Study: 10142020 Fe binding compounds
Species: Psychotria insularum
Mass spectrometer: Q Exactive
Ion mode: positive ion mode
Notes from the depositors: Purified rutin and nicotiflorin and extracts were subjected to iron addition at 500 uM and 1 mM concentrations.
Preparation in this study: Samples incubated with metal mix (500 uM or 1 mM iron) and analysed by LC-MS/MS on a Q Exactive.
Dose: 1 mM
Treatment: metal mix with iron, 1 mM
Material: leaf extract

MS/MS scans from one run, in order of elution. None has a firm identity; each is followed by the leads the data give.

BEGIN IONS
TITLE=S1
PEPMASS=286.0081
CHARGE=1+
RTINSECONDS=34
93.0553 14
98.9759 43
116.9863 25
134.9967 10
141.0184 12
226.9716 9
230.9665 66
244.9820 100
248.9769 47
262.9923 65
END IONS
No confident formula. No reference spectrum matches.

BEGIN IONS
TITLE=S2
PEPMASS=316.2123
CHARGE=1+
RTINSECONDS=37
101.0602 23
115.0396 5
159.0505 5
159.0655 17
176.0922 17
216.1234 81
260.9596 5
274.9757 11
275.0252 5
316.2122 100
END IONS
Tentatively COC(=O)CCC(=O)OCCN1C(C)(C)CC(O)CC1(C)C (C16H29NO5, [M+H]+).
Candidates for C16H29NO5 [M+H]+, with the chance of each: COC(=O)CCC(=O)OCCN1C(C)(C)CC(O)CC1(C)C, p=0.61 | C=C(CC(=O)OC)OOCCN1C(C)(C)CC(O)CC1(C)C, p=0.06 | COC(=O)CCC(=O)OCCN1C(C)(C)CCC(O)C1(C)C, p=0.03 | none of these, p=0.30
Peak formulas, by exact mass: 101.0602: C5H9O2+ | 115.0396: C5H7O3+ | 159.0655: C7H11O4+ | 176.0922: C7H14NO4+ | 216.1234: C10H18NO4+ | 316.2122: precursor

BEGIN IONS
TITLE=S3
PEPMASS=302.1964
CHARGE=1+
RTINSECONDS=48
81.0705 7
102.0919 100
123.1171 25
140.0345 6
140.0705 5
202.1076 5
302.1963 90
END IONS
Tentatively CC1(C)CC(OC(=O)CCC(=O)O)CC(C)(C)N1CCO (C15H27NO5, [M+H]+).
Candidates for C15H27NO5 [M+H]+, with the chance of each: CC1(C)CC(OC(=O)CCC(=O)O)CC(C)(C)N1CCO, p=0.63 | CC1(C)CC(O)CC(C)(C)N1CCOC(=O)CCC(=O)O, p=0.05 | CCON1C(C)(C)CC(OC(=O)CCC(=O)O)CC1(C)C, p=0.04 | CC(O)N1C(C)(C)CC(OC(=O)CCC(=O)O)CC1(C)C, p=0.03 | none of these, p=0.25
Peak formulas, by exact mass: 81.0705: C6H9+ | 102.0919: C5H12NO+ | 123.1171: C9H15+ | 140.0345: C6H6NO3+ | 140.0705: C7H10NO2+ | 202.1076: C9H16NO4+ | 302.1963: precursor

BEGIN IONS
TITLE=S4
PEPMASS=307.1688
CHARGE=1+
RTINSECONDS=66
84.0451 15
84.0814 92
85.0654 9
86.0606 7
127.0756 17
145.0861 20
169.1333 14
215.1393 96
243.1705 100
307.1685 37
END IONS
Fragments with one fitting formula: 86.0606 C4H8NO+, 85.0654 C5H9O+, 84.0814 C5H10N+, 84.0451 C4H6NO+. Tentative formulas, best first: C13H27N2O4S+, score 0.33. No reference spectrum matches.

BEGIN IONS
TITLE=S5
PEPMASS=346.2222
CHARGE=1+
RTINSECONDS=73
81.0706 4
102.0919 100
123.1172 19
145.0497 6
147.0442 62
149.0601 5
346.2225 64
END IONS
Ion formula probably C17H32NO6+. The call may need more than this one scan.
Candidates for C17H31NO6 [M+H]+, with the chance of each: CC1(C)CC(O)CC(C)(C)N1CCOC(=O)CCC(=O)OCCO (in silico), p=0.12 | COC(=O)CC(OCCN1C(C)(C)CC(O)CC1(C)C)C(=O)OC, p=0.04 | none of these, p=0.84
Peak formulas, by exact mass: 81.0706: C6H9+ | 102.0919: C5H12NO+ | 123.1172: C9H15+ | 145.0497: C6H9O4+ | 147.0442: C9H7O2+ | 149.0601: C9H9O2+ | 346.2225: precursor

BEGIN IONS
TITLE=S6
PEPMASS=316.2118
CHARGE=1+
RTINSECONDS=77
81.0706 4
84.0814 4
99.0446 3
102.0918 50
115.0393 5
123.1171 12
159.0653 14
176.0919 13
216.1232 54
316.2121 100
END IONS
Tentatively COC(=O)CCC(=O)OCCN1C(C)(C)CC(O)CC1(C)C (C16H29NO5, [M+H]+).
Candidates for C16H29NO5 [M+H]+, with the chance of each: COC(=O)CCC(=O)OCCN1C(C)(C)CC(O)CC1(C)C, p=0.64 | C=C(CC(=O)OC)OOCCN1C(C)(C)CC(O)CC1(C)C, p=0.06 | COC(=O)CCC(=O)OCCN1C(C)(C)CCC(O)C1(C)C, p=0.03 | none of these, p=0.27
Peak formulas, by exact mass: 81.0706: C6H9+ | 84.0814: C5H10N+ | 99.0446: C5H7O2+ | 102.0918: C5H12NO+ | 115.0393: C5H7O3+ | 123.1171: C9H15+ | 159.0653: C7H11O4+ | 176.0919: C7H14NO4+ | 216.1232: C10H18NO4+ | 316.2121: precursor

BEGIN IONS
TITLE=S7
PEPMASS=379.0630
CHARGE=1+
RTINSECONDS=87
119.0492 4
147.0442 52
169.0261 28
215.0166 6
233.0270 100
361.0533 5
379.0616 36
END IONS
Tentatively Coumaroyl + C6H9O8, O=C(C=Cc1ccc(O)cc1)OC(C(=O)O)C(O)C(O)C(O)C(=O)O (C15H16O10, [M+Na]+).
Candidates for C15H16O10 [M+Na]+, with the chance of each: Coumaroyl + C6H9O8, O=C(C=Cc1ccc(O)cc1)OC(C(=O)O)C(O)C(O)C(O)C(=O)O, p=0.66 | none of these, p=0.34
Peak formulas, by exact mass: 119.0492: C8H7O+ | 147.0442: C9H7O2+ | 169.0261: C9H6NaO2+ | 215.0166: C6H8NaO7+ | 233.0270: C6H10NaO8+ | 361.0533: C15H14NaO9+ loss of H2O | 379.0616: precursor

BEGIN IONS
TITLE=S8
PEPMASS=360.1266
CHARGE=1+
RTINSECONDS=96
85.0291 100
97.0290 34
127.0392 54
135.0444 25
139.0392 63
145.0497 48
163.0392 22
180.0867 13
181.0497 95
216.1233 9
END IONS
Ion formula probably C15H22NO9+.
Peak formulas, by exact mass: 85.0291: C4H5O2+ | 97.0290: C5H5O2+ | 127.0392: C6H7O3+ | 135.0444: C8H7O2+ | 139.0392: C7H7O3+ | 145.0497: C6H9O4+ | 163.0392: C9H7O3+ | 180.0867: C6H14NO5+ | 181.0497: C9H9O4+ | 216.1233: C10H18NO4+

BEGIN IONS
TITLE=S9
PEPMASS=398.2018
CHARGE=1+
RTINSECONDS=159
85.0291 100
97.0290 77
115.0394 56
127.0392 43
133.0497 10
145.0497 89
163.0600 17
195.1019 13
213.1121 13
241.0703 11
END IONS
Tentatively C=C(C)CCOC1OC(COC2OCC(O)C(O)C2O)C(O)C(O)C1O or a related isomer (C16H28O10, [M+NH4]+). Class: Fatty Acyls.
Candidates for C16H28O10 [M+NH4]+, with the chance of each: C=C(C)CCOC1OC(COC2OCC(O)C(O)C2O)C(O)C(O)C1O, p=0.08 | C=C(C)CCOC1OC(COC2OC(CO)C(O)C2O)C(O)C(O)C1O, p=0.05 | CCC=CCOC1OC(COC2OCC(O)C(O)C2O)C(O)C(O)C1O, p=0.05 | none of these, p=0.82
Peak formulas, by exact mass: 85.0291: C4H5O2+ | 97.0290: C5H5O2+ | 115.0394: C5H7O3+ | 127.0392: C6H7O3+ | 133.0497: C5H9O4+ | 145.0497: C6H9O4+ | 163.0600: C6H11O5+ | 195.1019: C11H15O3+ | 213.1121: C11H17O4+

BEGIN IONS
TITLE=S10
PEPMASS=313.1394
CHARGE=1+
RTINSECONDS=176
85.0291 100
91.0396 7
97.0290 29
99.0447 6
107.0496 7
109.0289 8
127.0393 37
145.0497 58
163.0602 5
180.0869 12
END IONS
Likely Prulaurasin, N#CC(OC1OC(CO)C(O)C(O)C1O)c1ccccc1 or a close isomer (C14H17NO6, [M+NH4]+). Class: Organooxygen compounds.
Candidates for C14H17NO6 [M+NH4]+, with the chance of each: Prulaurasin, N#CC(OC1OC(CO)C(O)C(O)C1O)c1ccccc1, p=0.84 | [C-]#[N+]C(OC1OC(CO)C(O)C(O)C1O)c1ccccc1, p=0.05 | N#CCc1ccc(OC2OC(CO)C(O)C(O)C2O)cc1, p=0.04 | none of these, p=0.07
Peak formulas, by exact mass: 85.0291: C4H5O2+ | 91.0396: C3H7O3+ | 97.0290: C5H5O2+ | 99.0447: C5H7O2+ | 107.0496: C7H7O+ | 109.0289: C6H5O2+ | 127.0393: C6H7O3+ | 145.0497: C6H9O4+ | 163.0602: C6H11O5+ | 180.0869: C6H14NO5+

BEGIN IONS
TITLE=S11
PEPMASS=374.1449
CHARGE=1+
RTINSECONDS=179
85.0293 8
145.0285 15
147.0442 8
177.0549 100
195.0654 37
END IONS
Tentatively COc1cc(C=CC(=O)O)ccc1OC1OC(CO)C(O)C(O)C1O or a related isomer (C16H20O9, [M+NH4]+). Class: Organooxygen compounds.
Candidates for C16H20O9 [M+NH4]+, with the chance of each: COc1cc(C=CC(=O)O)ccc1OC1OC(CO)C(O)C(O)C1O, p=0.61 | Feruloyl Hexoside, COc1cc(C=CC(=O)OC2OC(CO)C(O)C(O)C2O)ccc1O, p=0.12 | none of these, p=0.27
Peak formulas, by exact mass: 85.0293: C4H5O2+ | 145.0285: C9H5O2+ | 147.0442: C9H7O2+ | 177.0549: C10H9O3+ | 195.0654: C10H11O4+

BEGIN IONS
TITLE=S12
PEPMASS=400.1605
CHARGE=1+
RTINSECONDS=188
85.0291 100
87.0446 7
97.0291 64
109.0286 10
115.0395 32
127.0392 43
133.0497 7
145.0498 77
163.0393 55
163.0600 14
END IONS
Tentative formulas, best first: C18H26NO9+, score 0.59. The first would be C18H22O9 as [M+NH4]+. Under C18H26NO9+: assigned ions: 163.0600 C6H11O5+, 163.0393 C9H7O3+, 145.0498 C6H9O4+, 133.0497 C5H9O4+, 127.0392 C6H7O3+, 115.0395 C5H7O3+, 109.0286 C6H5O2+, 97.0291 C5H5O2+, 87.0446 C4H7O2+, 85.0291 C4H5O2+. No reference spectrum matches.

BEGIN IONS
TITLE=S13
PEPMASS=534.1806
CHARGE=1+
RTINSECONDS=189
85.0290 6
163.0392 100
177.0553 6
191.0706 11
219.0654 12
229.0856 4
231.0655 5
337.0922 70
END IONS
Ion C22H32NO14+, likely [M+NH4]+ of C22H28O14; structure open.
Peak formulas, by exact mass: 85.0290: C4H5O2+ | 163.0392: C9H7O3+ | 177.0553: C10H9O3+ | 191.0706: C11H11O3+ | 219.0654: C12H11O4+ | 229.0856: C14H13O3+ | 231.0655: C13H11O4+ | 337.0922: C16H17O8+

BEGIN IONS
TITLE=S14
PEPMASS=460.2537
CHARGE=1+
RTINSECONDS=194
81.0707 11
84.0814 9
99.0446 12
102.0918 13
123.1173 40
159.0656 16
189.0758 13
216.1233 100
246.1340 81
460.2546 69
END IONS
Ion C22H38NO9+, likely [M+H]+ of C22H37NO9; structure open.
Candidates for C22H37NO9 [M+H]+, with the chance of each: COC(=O)CCC(=O)OC1CC(C)(C)N(CCOC(=O)CCC(=O)OCCO)C(C)(C)C1 (in silico), p=0.20 | none of these, p=0.80
Peak formulas, by exact mass: 81.0707: C6H9+ | 84.0814: C5H10N+ | 99.0446: C5H7O2+ | 102.0918: C5H12NO+ | 123.1173: C9H15+ | 159.0656: C7H11O4+ | 189.0758: C8H13O5+ | 216.1233: C10H18NO4+ | 246.1340: C11H20NO5+ | 460.2546: precursor

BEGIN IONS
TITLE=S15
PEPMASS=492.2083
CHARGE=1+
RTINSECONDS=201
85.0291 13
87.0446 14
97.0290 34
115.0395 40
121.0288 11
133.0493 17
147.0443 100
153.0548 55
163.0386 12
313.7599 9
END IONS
Tentative formulas, best first: C21H34NO12+, score 0.64. The first would be C21H30O12 as [M+NH4]+. Under C21H34NO12+: fragments: 163.0386 C9H7O3+, 153.0548 C8H9O3+, 147.0443 C9H7O2+, 133.0493 C5H9O4+, 121.0288 C7H5O2+, 115.0395 C5H7O3+, 97.0290 C5H5O2+, 87.0446 C4H7O2+, 85.0291 C4H5O2+. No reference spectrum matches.

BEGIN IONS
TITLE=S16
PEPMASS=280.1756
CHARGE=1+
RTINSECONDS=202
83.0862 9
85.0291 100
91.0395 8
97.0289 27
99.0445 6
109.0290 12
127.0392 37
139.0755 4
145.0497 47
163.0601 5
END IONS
Tentatively CCC=CCCOC1OC(CO)C(O)C(O)C1O or a related isomer (C12H22O6, [M+NH4]+).
Peak formulas, by exact mass: 83.0862: C6H11+ | 85.0291: C4H5O2+ | 91.0395: C3H7O3+ | 97.0289: C5H5O2+ | 99.0445: C5H7O2+ | 109.0290: C6H5O2+ | 127.0392: C6H7O3+ | 139.0755: C8H11O2+ | 145.0497: C6H9O4+ | 163.0601: C6H11O5+

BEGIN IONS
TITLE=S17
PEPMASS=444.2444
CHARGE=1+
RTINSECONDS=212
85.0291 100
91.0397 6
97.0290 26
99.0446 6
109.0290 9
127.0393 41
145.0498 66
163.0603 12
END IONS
Tentatively CCCCCCOC1OC(COC2OC(CO)C(O)C(O)C2O)C(O)C(O)C1O or a related isomer (C18H34O11, [M+NH4]+). Class: Fatty Acyls.
Candidates for C18H34O11 [M+NH4]+, with the chance of each: CCCCCCOC1OC(CO)C(OC2OC(CO)C(O)C(O)C2O)C(O)C1O, p=0.25 | CCCCCCOC1OC(COC2OC(CO)C(O)C(O)C2O)C(O)C(O)C1O, p=0.04 | none of these, p=0.71
Peak formulas, by exact mass: 85.0291: C4H5O2+ | 91.0397: C3H7O3+ | 97.0290: C5H5O2+ | 99.0446: C5H7O2+ | 109.0290: C6H5O2+ | 127.0393: C6H7O3+ | 145.0498: C6H9O4+ | 163.0603: C6H11O5+

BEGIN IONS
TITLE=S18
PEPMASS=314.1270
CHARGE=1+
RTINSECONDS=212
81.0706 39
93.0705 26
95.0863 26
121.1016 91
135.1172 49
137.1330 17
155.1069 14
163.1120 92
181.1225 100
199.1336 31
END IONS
Ion C11H24NO7S+, likely [M+NH4]+ of C11H20O7S; structure open.
Peak formulas, by exact mass: 81.0706: C6H9+ | 93.0705: C7H9+ | 95.0863: C7H11+ | 121.1016: C9H13+ | 135.1172: C10H15+ | 137.1330: C10H17+ | 155.1069: C9H15O2+ | 163.1120: C11H15O+

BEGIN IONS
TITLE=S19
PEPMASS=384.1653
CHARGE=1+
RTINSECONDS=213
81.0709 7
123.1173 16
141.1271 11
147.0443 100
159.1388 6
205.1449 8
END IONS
Ion formula probably C18H26NO8+.
Candidates for C18H22O8 [M+NH4]+, with the chance of each: CCOC1(C(=O)O)CC(O)C(O)C(OC(=O)C=Cc2ccc(O)cc2)C1, p=0.11 | CCOC(=O)C1(O)CC(O)C(O)C(OC(=O)C=Cc2ccc(O)cc2)C1, p=0.06 | O=C(O)CCC1(O)CC(O)C(O)C(OC(=O)C=Cc2ccc(O)cc2)C1, p=0.05 | CCOC(=O)C1(O)CC(O)C(OC(=O)C=Cc2ccc(O)cc2)C(O)C1 (in silico), p=0.04 | none of these, p=0.74
Peak formulas, by exact mass: 81.0709: C6H9+ | 123.1173: C9H15+ | 141.1271: C9H17O+ | 147.0443: C9H7O2+ | 159.1388: C9H19O2+ | 205.1449: C10H21O4+

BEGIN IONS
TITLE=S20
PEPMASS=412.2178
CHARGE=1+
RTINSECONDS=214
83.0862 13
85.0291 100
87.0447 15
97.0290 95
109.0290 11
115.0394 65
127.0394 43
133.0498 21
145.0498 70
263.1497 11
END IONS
Likely 3-Hexenylvicianoside, CCC=CCCOC1OC(COC2OCC(O)C(O)C2O)C(O)C(O)C1O or a close isomer (C17H30O10, [M+NH4]+). Class: Fatty Acyls.
Candidates for C17H30O10 [M+NH4]+, with the chance of each: 3-Hexenylvicianoside, CCC=CCCOC1OC(COC2OCC(O)C(O)C2O)C(O)C(O)C1O, p=0.39 | CCC=CCCOC1OC(COC2OC(CO)C(O)C2O)C(O)C(O)C1O, p=0.09 | CCC=CCCOC1OC(COC2OCC(O)(CO)C2O)C(O)C(O)C1O, p=0.04 | none of these, p=0.48
Peak formulas, by exact mass: 83.0862: C6H11+ | 85.0291: C4H5O2+ | 87.0447: C4H7O2+ | 97.0290: C5H5O2+ | 109.0290: C6H5O2+ | 115.0394: C5H7O3+ | 127.0394: C6H7O3+ | 133.0498: C5H9O4+ | 145.0498: C6H9O4+ | 263.1497: C12H23O6+

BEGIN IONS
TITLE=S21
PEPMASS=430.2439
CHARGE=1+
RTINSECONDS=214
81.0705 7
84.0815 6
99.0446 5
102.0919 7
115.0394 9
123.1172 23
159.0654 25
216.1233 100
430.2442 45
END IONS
[M+H]+ of C21H35NO8, probably COC(=O)CCC(=O)OCCN1C(C)(C)CC(OC(=O)CCC(=O)OC)CC1(C)C. Class: Carboxylic acids and derivatives.
Candidates for C21H35NO8 [M+H]+, with the chance of each: COC(=O)CCC(=O)OCCN1C(C)(C)CC(OC(=O)CCC(=O)OC)CC1(C)C, p=0.78 | none of these, p=0.22
Peak formulas, by exact mass: 81.0705: C6H9+ | 84.0815: C5H10N+ tetrahydropyridinium (piperidine type) | 99.0446: C5H7O2+ | 102.0919: C5H12NO+ | 115.0394: C5H7O3+ | 123.1172: C9H15+ | 159.0654: C7H11O4+ | 216.1233: C10H18NO4+ | 430.2442: precursor

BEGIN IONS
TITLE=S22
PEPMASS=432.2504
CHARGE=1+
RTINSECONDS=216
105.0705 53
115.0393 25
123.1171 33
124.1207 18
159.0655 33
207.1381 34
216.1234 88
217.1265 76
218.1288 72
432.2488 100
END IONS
Ion formula probably C21H36NO8+. What was isolated is the M+2 isotope of that ion.

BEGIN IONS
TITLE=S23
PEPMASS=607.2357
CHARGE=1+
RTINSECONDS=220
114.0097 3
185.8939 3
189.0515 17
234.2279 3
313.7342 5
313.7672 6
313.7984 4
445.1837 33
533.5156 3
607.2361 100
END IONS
Ion formula probably C28H40NaO13+.
Candidates for C28H40O13 [M+Na]+, with the chance of each: COc1cc(CC(CO)C(CO)Cc2cc(OC)c(OC3OC(CO)C(O)C(O)C3O)c(OC)c2)cc(OC)c1O, p=0.16 | COCC(Cc1cc(OC)c(O)c(OC)c1)C(COC1OC(CO)C(O)C(O)C1O)Cc1cc(O)c(O)c(OC)c1, p=0.06 | none of these, p=0.78
Peak formulas, by exact mass: 445.1837: C22H30NaO8+ | 607.2361: precursor

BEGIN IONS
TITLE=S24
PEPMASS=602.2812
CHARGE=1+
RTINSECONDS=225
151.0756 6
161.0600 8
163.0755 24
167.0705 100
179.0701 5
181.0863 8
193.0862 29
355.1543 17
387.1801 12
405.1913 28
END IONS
Tentatively COc1cc(CC(CO)C(COC2OC(CO)C(O)C(O)C2O)Cc2cc(OC)c(O)c(OC)c2)cc(OC)c1O or a related isomer (C28H40O13, [M+NH4]+). Class: Lignan glycosides.
Candidates for C28H40O13 [M+NH4]+, with the chance of each: COc1cc(CC(CO)C(COC2OC(CO)C(O)C(O)C2O)Cc2cc(OC)c(O)c(OC)c2)cc(OC)c1O, p=0.23 | COCC(Cc1cc(OC)c(O)c(OC)c1)C(COC1OC(CO)C(O)C(O)C1O)Cc1cc(O)c(O)c(OC)c1, p=0.04 | COc1cc(CC(CO)C(CO)Cc2cc(OC)c(OC3OC(CO)C(O)C(O)C3O)c(OC)c2)cc(OC)c1O, p=0.03 | none of these, p=0.70
Peak formulas, by exact mass: 151.0756: C9H11O2+ | 161.0600: C10H9O2+ | 163.0755: C10H11O2+ | 167.0705: C9H11O3+ | 179.0701: C10H11O3+ | 181.0863: C10H13O3+ | 193.0862: C11H13O3+ | 405.1913: C22H29O7+

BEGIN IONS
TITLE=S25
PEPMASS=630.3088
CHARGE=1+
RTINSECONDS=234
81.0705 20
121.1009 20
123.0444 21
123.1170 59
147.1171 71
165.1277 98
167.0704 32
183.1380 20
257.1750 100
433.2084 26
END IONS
Ion C30H48NO13+, likely [M+NH4]+ of C30H44O13; structure open. This scan alone may not settle the call.
Peak formulas, by exact mass: 81.0705: C6H9+ | 121.1009: C9H13+ | 123.0444: C7H7O2+ | 123.1170: C9H15+ | 147.1171: C11H15+ | 165.1277: C11H17O+ | 167.0704: C9H11O3+ | 183.1380: C11H19O2+ | 257.1750: C14H25O4+ | 433.2084: C20H33O10+

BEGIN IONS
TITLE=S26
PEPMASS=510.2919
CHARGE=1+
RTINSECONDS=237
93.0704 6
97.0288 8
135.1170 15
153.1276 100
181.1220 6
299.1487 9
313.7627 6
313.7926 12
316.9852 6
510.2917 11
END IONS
Fragments with one fitting formula: 135.1170 C10H15+, 93.0704 C7H9+. No confident formula. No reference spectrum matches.

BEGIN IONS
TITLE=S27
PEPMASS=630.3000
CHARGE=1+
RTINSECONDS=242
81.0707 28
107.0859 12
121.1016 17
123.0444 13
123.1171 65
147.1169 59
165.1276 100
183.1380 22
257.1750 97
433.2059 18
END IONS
Fragments with one fitting formula: 147.1169 C11H15+, 123.1171 C9H15+, 121.1016 C9H13+, 107.0859 C8H11+, 81.0707 C6H9+. No confident formula. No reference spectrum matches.

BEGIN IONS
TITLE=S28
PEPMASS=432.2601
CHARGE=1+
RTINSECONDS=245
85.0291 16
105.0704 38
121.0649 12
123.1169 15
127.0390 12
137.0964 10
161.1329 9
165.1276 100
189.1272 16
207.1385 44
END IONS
Ion formula probably C21H38NO8+.
Peak formulas, by exact mass: 85.0291: C4H5O2+ | 105.0704: C8H9+ | 121.0649: C8H9O+ | 123.1169: C9H15+ | 127.0390: C6H7O3+ | 137.0964: C9H13O+ | 161.1329: C12H17+ | 165.1276: C11H17O+ | 189.1272: C13H17O+ | 207.1385: C13H19O2+

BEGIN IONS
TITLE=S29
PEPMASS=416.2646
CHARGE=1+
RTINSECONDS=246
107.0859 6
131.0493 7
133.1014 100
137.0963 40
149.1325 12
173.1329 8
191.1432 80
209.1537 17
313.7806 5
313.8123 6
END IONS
Ion C21H38NO7+, likely [M+NH4]+ of C21H34O7; structure open.
Peak formulas, by exact mass: 107.0859: C8H11+ | 131.0493: C9H7O+ | 133.1014: C10H13+ | 137.0963: C9H13O+ | 149.1325: C11H17+ | 173.1329: C13H17+ | 191.1432: C13H19O+ | 209.1537: C13H21O2+

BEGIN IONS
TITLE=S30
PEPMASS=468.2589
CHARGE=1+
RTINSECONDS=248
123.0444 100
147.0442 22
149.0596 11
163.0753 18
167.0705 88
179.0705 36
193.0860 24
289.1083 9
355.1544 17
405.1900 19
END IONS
Ion formula probably C24H38NO8+.
Peak formulas, by exact mass: 123.0444: C7H7O2+ | 147.0442: C9H7O2+ | 149.0596: C9H9O2+ | 163.0753: C10H11O2+ | 167.0705: C9H11O3+ | 179.0705: C10H11O3+ | 193.0860: C11H13O3+ | 355.1544: C21H23O5+ | 405.1900: C22H29O7+ loss of C2H9NO

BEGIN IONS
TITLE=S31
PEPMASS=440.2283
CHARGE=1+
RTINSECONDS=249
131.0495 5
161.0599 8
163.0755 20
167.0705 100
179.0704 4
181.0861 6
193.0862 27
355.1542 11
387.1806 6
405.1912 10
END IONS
Tentatively 5,5'-Dimethoxysecoisolariciresinol, COc1cc(CC(CO)C(CO)Cc2cc(OC)c(O)c(OC)c2)cc(OC)c1O (C22H30O8, [M+NH4]+). Class: Dibenzylbutane lignans.
Candidates for C22H30O8 [M+NH4]+, with the chance of each: 5,5'-Dimethoxysecoisolariciresinol, COc1cc(CC(CO)C(CO)Cc2cc(OC)c(O)c(OC)c2)cc(OC)c1O, p=0.54 | none of these, p=0.46
Peak formulas, by exact mass: 131.0495: C9H7O+ | 161.0599: C10H9O2+ | 163.0755: C10H11O2+ | 167.0705: C9H11O3+ | 179.0704: C10H11O3+ | 181.0861: C10H13O3+ | 193.0862: C11H13O3+ | 355.1542: C21H23O5+ loss of CH11NO3 | 387.1806: C22H27O6+ loss of 2 H2O + NH3 | 405.1912: C22H29O7+ loss of H2O + NH3

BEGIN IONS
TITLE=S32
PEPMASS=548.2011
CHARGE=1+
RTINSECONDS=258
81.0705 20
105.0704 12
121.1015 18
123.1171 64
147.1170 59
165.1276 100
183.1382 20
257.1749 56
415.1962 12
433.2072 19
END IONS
Ion C20H38NO14S+, likely [M+NH4]+ of C20H34O14S; structure open.
Peak formulas, by exact mass: 81.0705: C6H9+ | 105.0704: C8H9+ | 121.1015: C9H13+ | 123.1171: C9H15+ | 147.1170: C11H15+ | 165.1276: C11H17O+ | 183.1382: C11H19O2+ | 257.1749: C14H25O4+

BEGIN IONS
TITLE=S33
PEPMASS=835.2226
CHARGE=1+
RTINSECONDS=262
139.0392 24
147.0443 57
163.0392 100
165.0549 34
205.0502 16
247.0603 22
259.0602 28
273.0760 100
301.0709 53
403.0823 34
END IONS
Tentatively Oc1ccc(C2c3c4c(c(O)c(C5c6ccc(O)cc6OC(c6ccc(O)c(O)c6)C5O)c3OC(c3ccc(O)c(O)c3)C2O)CC(O)C(c2ccc(O)c(O)c2)O4)c(O)c1 or a related isomer (C45H38O16, [M+H]+). Class: Flavonoids.
Candidates for C45H38O16 [M+H]+, with the chance of each: Fisetinidol-(4beta->8)-catechin-(6->4beta)-ent-fisetinidol, Oc1ccc2c(c1)OC(c1ccc(O)c(O)c1)C(O)C2c1c(O)c2c(c(C3c4ccc(O)cc4OC(c4ccc(O)c(O)c4)C3O)c1O)OC(c1ccc(O)c(O)c1)C(O)C2, p=0.14 | Oc1ccc(C2c3c(O)c(C4c5ccc(O)cc5OC(c5ccc(O)c(O)c5)C4O)c4c(c3OC(c3ccc(O)c(O)c3)C2O)CC(O)C(c2ccc(O)c(O)c2)O4)c(O)c1, p=0.07 | Oc1ccc(C2c3c4c(c(O)c(C5c6ccc(O)cc6OC(c6ccc(O)c(O)c6)C5O)c3OC(c3ccc(O)c(O)c3)C2O)CC(O)C(c2ccc(O)c(O)c2)O4)c(O)c1, p=0.04 | none of these, p=0.75
Peak formulas, by exact mass: 139.0392: C7H7O3+ | 147.0443: C9H7O2+ | 163.0392: C9H7O3+ | 165.0549: C9H9O3+ | 205.0502: C11H9O4+ | 247.0603: C13H11O5+ | 259.0602: C14H11O5+ | 273.0760: C15H13O5+ | 301.0709: C16H13O6+ | 403.0823: C23H15O7+

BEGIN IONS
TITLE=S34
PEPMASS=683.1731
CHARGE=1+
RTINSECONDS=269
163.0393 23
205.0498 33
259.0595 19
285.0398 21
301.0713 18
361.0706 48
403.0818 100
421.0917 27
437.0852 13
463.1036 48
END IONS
Tentative formulas, best first: C30H36O16P+, score 0.24. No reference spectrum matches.
